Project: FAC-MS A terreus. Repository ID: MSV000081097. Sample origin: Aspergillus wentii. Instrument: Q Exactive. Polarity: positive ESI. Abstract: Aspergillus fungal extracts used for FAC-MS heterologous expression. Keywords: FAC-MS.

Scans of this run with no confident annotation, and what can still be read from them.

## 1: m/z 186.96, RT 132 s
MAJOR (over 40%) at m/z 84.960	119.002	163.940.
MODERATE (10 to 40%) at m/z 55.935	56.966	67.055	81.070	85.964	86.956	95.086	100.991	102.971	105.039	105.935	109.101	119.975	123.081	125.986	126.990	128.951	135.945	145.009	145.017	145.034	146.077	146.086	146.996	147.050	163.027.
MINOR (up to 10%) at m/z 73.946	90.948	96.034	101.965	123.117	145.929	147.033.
Reads as inorganic or metal-containing ion. This scan alone may not settle the call. Estimated probability 0.78.

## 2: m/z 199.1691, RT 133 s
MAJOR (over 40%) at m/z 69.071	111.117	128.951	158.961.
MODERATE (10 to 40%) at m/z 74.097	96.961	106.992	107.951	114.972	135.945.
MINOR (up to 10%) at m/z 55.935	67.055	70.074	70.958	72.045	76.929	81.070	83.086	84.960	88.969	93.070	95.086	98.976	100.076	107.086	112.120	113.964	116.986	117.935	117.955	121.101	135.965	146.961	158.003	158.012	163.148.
Low-mass fragments fit 111.117 C8H15+. Formula: undetermined. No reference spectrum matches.

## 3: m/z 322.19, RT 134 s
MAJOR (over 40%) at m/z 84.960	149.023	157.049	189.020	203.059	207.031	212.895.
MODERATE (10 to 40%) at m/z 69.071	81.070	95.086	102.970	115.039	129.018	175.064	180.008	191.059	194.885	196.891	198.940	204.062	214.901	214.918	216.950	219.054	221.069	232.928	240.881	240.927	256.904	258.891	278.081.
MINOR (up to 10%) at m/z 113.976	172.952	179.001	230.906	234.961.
Low-mass fragments fit 115.039 C5H7O3+. Formula: undetermined. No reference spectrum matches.

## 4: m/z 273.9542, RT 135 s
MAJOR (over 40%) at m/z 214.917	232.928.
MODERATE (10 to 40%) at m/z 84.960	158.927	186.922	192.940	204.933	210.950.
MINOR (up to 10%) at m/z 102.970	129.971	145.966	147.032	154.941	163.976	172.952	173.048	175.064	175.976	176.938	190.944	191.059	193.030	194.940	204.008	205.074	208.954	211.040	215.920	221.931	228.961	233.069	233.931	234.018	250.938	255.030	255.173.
Reads as inorganic or metal-containing ion. Estimated probability 0.80.

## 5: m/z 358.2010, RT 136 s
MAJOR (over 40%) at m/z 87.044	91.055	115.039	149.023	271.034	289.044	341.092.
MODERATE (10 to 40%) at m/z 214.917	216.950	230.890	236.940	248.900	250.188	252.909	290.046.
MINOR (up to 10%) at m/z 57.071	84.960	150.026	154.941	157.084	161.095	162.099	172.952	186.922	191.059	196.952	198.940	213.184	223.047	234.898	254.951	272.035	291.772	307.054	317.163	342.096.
Low-mass fragments fit 115.039 C5H7O3+, 91.055 C7H7+, 87.044 C4H7O2+. Commonly read as 91.055 (benzyl or tropylium), though other structures fit. Formula: undetermined. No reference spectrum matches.

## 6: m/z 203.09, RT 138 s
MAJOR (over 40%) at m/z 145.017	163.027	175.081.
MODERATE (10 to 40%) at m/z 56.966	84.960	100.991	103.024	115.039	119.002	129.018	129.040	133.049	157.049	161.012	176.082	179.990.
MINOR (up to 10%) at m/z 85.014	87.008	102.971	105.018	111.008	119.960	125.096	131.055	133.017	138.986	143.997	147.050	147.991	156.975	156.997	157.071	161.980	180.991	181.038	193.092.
Low-mass fragments fit 157.049 C7H9O4+, 133.049 C5H9O4+, 129.018 C5H5O4+, 115.039 C5H7O3+, 105.018 C3H5O4+, 87.008 C3H3O3+. Formula: undetermined. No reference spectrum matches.

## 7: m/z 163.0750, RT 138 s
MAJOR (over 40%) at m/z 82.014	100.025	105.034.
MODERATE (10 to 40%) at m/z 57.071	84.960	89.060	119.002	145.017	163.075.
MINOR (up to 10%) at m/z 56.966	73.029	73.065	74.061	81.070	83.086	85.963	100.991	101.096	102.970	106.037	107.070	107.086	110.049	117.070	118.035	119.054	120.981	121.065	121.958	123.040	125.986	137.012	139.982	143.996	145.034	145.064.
Low-mass fragments fit 145.064 C10H9O+, 89.060 C4H9O2+. Commonly read as 89.060 (polyethylene glycol unit), though other structures fit. Formula: undetermined. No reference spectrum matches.

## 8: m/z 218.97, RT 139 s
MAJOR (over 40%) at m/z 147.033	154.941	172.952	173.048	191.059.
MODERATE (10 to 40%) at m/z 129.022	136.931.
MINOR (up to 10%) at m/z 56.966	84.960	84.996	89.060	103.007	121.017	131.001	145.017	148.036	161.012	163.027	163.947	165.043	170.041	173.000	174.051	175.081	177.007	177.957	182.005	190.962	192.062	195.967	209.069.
Reads as inorganic or metal-containing ion. This scan alone may not settle the call. Estimated probability 0.78.

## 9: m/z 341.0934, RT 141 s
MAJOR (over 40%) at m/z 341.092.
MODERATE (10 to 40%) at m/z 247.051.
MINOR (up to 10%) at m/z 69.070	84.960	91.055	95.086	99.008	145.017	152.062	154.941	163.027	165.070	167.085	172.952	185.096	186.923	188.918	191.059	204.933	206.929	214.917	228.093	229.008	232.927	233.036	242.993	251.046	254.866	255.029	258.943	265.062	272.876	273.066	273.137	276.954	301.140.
Reads as metal adduct ion. Estimated probability 0.58.

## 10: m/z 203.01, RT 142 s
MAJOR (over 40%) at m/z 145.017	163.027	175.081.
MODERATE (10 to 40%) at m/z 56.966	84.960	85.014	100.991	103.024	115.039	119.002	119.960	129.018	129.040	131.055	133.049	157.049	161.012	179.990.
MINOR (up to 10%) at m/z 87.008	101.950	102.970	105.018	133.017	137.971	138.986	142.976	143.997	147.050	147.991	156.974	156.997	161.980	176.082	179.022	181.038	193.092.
Low-mass fragments fit 129.018 C5H5O4+, 115.039 C5H7O3+. Formula: undetermined. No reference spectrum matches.

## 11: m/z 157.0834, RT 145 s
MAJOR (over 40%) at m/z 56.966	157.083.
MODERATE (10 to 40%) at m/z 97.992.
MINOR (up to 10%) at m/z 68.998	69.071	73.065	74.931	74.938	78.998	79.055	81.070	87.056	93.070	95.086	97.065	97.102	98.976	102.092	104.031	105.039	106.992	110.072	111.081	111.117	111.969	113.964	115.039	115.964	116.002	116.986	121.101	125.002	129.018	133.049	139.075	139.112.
Formula: undetermined. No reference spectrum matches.

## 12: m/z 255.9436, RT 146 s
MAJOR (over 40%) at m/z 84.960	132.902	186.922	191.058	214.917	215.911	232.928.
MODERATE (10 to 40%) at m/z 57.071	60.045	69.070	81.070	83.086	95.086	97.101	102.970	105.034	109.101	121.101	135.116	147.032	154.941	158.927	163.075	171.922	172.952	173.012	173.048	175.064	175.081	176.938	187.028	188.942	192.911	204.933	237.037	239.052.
Reads as inorganic or metal-containing ion. Estimated probability 0.80.

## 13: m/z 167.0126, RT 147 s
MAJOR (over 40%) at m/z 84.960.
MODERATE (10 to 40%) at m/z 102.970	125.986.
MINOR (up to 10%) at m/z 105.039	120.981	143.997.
Probably not a sample metabolite as such: calcium adduct ion, CaC5H7N2O2+. Estimated probability 0.89.

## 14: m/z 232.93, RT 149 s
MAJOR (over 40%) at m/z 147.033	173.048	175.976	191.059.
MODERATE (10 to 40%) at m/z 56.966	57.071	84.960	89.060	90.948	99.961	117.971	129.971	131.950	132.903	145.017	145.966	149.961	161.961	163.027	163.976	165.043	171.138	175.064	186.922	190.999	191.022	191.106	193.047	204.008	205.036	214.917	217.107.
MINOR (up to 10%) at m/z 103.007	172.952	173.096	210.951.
Formula: undetermined. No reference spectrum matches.

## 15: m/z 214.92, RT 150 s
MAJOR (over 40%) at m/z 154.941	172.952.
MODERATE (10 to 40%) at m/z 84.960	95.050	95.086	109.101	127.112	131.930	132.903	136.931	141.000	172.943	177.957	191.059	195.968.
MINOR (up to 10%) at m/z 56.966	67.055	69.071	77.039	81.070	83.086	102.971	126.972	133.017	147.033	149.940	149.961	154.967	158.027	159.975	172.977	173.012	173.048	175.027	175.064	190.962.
Formula: undetermined. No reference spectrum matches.
